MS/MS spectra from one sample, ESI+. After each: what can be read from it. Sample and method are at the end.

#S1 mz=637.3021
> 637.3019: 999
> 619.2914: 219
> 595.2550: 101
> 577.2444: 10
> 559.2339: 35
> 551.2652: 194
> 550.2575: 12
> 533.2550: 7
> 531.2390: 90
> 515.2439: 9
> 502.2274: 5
Likely formula C37H40N4O6 ([M+H]+, ion C37H41N4O6+). Likely class: Tetrapyrroles and derivatives. Retention time: 1012 s.

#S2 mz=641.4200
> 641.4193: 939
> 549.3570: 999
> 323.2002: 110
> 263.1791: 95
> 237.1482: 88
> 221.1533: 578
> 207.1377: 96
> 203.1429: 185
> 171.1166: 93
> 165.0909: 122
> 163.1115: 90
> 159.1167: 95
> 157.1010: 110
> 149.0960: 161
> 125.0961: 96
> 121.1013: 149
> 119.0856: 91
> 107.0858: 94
Best ion formula, uncertain: C40H58NaO5+. Another ion of the same compound would help confirm this. Retention time: 856 s.

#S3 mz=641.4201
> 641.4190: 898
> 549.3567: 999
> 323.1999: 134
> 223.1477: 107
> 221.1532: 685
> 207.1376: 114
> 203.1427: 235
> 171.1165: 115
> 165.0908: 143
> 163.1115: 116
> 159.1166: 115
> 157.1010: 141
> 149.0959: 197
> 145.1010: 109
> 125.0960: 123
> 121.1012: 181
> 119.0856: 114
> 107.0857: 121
Best ion formula, uncertain: C42H57O5+. This spectrum alone may not be enough to confirm it. Retention time: 851 s.
Possible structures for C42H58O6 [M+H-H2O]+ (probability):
  Fucoxanthin, CC(=O)OC1CC(C)(C)C(=C=CC(C)=CC=CC(C)=CC=CC=C(C)C=CC=C(C)C(=O)CC23OC2(C)CC(O)CC3(C)C)C(C)(O)C1: 14%
  something else: 86%

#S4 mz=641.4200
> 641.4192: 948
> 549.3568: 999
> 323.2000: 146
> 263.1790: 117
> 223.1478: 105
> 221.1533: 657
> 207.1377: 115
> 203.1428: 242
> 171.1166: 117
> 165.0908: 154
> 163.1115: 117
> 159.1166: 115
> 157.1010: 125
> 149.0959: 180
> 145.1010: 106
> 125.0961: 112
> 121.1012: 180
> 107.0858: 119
Likely formula C42H56O5 ([M+H]+, ion C42H57O5+). A better scan would help confirm this. Retention time: 865 s.
Possible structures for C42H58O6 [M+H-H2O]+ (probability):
  Fucoxanthin, CC(=O)OC1CC(C)(C)C(=C=CC(C)=CC=CC(C)=CC=CC=C(C)C=CC=C(C)C(=O)CC23OC2(C)CC(O)CC3(C)C)C(C)(O)C1: 18%
  something else: 82%

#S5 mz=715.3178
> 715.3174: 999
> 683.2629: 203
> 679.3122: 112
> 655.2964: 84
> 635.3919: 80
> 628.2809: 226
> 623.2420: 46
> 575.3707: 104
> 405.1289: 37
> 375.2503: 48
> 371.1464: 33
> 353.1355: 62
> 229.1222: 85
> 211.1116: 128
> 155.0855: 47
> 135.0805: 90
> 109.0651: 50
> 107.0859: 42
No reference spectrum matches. No formula scored well. Neutral losses: C2H4O2 to 655.2964. By mass alone: 155.0855 C12H11+, 135.0805 C9H11O+, 109.0651 C7H9O+. Retention time: 1085 s.

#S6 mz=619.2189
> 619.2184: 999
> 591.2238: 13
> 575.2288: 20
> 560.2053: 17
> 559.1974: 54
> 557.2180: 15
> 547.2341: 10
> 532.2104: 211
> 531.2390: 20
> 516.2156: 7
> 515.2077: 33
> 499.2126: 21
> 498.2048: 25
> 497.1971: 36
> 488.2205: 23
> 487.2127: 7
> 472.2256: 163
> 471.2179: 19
Best ion formula, uncertain: C35H31N4O7+. Retention time: 983 s.

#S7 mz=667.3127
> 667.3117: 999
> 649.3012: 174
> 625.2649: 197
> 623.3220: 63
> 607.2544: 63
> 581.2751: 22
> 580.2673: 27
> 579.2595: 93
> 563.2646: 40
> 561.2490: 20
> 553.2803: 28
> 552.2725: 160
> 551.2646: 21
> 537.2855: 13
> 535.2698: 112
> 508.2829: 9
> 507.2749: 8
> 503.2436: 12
Likely formula C38H42N4O7 ([M+H]+, ion C38H43N4O7+). Retention time: 1024 s.

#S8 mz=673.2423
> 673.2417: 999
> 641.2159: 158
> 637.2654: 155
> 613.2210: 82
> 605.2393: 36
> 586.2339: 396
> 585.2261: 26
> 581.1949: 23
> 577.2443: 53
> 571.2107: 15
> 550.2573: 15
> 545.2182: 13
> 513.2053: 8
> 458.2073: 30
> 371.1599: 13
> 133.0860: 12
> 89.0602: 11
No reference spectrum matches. No formula scored well. Neutral losses: CH4O to 641.2159, HCl to 637.2654, C2H4O2 to 613.2210. Retention time: 1022 s.

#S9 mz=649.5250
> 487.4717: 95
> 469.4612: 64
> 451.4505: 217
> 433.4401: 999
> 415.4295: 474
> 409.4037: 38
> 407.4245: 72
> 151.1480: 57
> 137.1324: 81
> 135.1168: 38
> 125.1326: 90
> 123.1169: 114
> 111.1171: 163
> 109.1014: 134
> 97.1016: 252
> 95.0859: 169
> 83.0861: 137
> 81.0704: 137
Ion formula C36H73O9+; adduct and structure open. Retention time: 978 s.

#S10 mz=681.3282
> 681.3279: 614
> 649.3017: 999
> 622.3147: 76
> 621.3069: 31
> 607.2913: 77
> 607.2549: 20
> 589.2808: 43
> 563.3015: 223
Likely formula C39H44N4O7 ([M+H]+, ion C39H45N4O7+). Likely class: Tetrapyrroles and derivatives. Retention time: 1060 s.
Possible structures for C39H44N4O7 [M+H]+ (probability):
  C=Cc1c(C)c2cc3nc(c4c5nc(cc6[nH]c(cc1[nH]2)c(C)c6CC)C(C)=C5C(=O)OC4(OC)C(=O)OC)C(CCC(=O)OCCC)C3C (in silico): 11%
  something else: 89%

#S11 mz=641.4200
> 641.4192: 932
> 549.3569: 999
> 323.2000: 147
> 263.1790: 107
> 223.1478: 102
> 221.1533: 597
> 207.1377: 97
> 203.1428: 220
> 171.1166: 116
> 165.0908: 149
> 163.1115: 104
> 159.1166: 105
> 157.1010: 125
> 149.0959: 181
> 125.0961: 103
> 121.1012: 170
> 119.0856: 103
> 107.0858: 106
Likely formula C42H56O5 ([M+H]+, ion C42H57O5+). A better scan would help confirm this. Retention time: 861 s.
Possible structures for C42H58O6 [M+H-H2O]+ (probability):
  Fucoxanthin, CC(=O)OC1CC(C)(C)C(=C=CC(C)=CC=CC(C)=CC=CC=C(C)C=CC=C(C)C(=O)CC23OC2(C)CC(O)CC3(C)C)C(C)(O)C1: 18%
  something else: 82%

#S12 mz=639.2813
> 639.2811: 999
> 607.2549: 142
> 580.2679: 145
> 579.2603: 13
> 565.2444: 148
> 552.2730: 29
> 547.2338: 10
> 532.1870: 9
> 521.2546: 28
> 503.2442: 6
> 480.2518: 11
Best ion formula, uncertain: C36H39N4O7+. Retention time: 998 s.

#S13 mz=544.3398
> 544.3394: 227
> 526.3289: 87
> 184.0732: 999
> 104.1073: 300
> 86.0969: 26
A weak lead: LPC 20:4, C28H50NO7P, [M+H]+. Retention time: 834 s.

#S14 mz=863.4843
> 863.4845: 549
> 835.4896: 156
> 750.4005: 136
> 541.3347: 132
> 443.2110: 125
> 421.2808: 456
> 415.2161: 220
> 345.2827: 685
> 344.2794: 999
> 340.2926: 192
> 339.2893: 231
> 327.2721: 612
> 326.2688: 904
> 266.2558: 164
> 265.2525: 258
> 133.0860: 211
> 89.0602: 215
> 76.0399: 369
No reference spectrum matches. No formula scored well. Neutral losses: CO to 835.4896. By mass alone: 133.0860 C6H13O3+, 89.0602 C4H9O2+. Commonly read as 133.0860 (polyethylene glycol unit), 89.0602 (polyethylene glycol unit), though other structures fit. Retention time: 900 s.

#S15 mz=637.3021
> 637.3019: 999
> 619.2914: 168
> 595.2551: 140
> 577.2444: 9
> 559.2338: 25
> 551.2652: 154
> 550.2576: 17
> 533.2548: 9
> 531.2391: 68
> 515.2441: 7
Likely formula C37H40N4O6 ([M+H]+, ion C37H41N4O6+). Likely class: Tetrapyrroles and derivatives. Retention time: 1007 s.

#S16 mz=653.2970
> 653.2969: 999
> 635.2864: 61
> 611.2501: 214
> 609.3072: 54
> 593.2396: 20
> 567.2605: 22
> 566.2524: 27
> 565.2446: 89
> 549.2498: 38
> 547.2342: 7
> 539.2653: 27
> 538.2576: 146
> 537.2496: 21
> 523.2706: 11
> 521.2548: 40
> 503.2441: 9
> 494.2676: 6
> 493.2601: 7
Likely formula C37H40N4O7 ([M+H]+, ion C37H41N4O7+). Retention time: 996 s.

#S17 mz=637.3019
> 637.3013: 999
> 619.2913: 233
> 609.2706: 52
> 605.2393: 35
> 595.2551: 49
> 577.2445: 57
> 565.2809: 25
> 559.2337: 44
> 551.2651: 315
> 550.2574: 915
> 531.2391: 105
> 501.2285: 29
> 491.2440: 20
Likely formula C37H40N4O6 ([M+H]+, ion C37H41N4O6+). Retention time: 989 s.

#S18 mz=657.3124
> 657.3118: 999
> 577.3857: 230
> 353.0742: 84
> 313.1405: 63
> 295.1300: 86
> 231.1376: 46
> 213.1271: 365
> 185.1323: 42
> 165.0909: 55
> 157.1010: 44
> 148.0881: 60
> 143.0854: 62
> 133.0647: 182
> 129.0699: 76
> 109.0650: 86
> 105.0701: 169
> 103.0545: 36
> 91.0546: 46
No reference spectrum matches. No formula scored well. By mass alone: 129.0699 C10H9+, 109.0650 C7H9O+, 105.0701 C8H9+. Retention time: 1096 s.

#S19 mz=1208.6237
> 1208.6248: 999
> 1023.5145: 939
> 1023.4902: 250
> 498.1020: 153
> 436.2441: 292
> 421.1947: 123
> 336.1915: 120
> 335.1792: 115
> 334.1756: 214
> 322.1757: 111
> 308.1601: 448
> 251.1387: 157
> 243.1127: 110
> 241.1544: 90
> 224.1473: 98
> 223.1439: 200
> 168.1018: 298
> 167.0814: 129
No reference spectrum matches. No formula scored well. By mass alone: 167.0814 C8H11N2O2+. Retention time: 797 s.

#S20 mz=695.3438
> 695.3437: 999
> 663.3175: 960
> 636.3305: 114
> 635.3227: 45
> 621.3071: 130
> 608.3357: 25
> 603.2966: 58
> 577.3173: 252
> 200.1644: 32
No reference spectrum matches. Formula candidates: C39H51O11+ (score 0.61, explains 89%); C40H47N4O7+ (score 0.26, explains 94%). The first would be C39H50O11 as [M+H]+. Neutral losses: CH4O to 663.3175. Retention time: 1074 s.

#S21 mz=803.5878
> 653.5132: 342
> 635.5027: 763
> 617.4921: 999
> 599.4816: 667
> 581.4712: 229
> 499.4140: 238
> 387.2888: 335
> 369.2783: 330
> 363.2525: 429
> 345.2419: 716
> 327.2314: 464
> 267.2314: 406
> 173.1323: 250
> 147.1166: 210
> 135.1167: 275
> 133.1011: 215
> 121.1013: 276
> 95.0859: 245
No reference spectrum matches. No formula scored well. By mass alone: 173.1323 C13H17+, 135.1167 C10H15+, 121.1013 C9H13+. Retention time: 794 s.

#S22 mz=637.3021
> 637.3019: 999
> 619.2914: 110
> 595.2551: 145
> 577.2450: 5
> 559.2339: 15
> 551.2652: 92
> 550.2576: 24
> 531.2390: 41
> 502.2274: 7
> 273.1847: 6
Likely formula C37H40N4O6 ([M+H]+, ion C37H41N4O6+). Likely class: Tetrapyrroles and derivatives. Retention time: 1021 s.

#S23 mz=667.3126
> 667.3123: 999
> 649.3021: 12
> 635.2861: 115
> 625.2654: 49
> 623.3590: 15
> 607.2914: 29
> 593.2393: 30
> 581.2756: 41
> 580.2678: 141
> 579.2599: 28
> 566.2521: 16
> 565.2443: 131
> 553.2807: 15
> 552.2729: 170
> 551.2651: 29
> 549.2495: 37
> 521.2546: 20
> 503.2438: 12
Likely formula C38H42N4O7 ([M+H]+, ion C38H43N4O7+). A better scan would help confirm this. Retention time: 1017 s.

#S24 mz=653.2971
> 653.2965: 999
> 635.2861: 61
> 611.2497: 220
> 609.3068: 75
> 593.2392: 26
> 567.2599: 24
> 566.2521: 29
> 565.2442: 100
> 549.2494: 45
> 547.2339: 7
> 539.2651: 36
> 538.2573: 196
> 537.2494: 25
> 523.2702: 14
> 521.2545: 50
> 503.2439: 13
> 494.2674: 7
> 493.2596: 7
Likely formula C37H40N4O7 ([M+H]+, ion C37H41N4O7+). Retention time: 991 s.

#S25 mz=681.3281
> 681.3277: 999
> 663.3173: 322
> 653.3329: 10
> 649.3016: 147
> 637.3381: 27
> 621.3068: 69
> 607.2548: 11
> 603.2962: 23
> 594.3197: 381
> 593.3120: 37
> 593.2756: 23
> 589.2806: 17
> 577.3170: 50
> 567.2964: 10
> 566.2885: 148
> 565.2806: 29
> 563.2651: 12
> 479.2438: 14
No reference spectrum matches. Formula candidates: C38H49O11+ (score 0.61, explains 100%); C39H45N4O7+ (score 0.17, explains 100%); C33H54NaO11S+ (score 0.14, explains 100%). The first would be C38H48O11 as [M+H]+. Neutral losses: H2O to 663.3173, CH4O to 649.3016, C2H4O2 to 621.3068. Retention time: 1037 s.

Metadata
Sample origin: Cyanobacteria
Acquired on: Q Exactive
Preparation in this study: Crude extract, SPE fractions and purified compound analysed by UHR-MS/MS on a Q Exactive at 140k resolution.
Sample: method: Q Exactive, 140k resolution
Project: MS/MS screening of Rivulariapeptolide Extracts
Tags: Natural Products, Rivulariapeptolide, MS/MS
Repository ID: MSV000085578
